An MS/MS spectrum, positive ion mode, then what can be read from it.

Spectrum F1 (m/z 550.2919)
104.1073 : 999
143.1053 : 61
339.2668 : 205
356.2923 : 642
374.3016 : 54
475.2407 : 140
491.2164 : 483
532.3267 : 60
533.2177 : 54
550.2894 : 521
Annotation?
Losses from the precursor: C3H9N to 491.2164. Low-mass fragments fit 104.1073 C5H14NO+. Possible markers: 104.1073 (choline).

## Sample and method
Species: Homo sapiens
MS platform: 6545 Q-TOF LC/MS
Data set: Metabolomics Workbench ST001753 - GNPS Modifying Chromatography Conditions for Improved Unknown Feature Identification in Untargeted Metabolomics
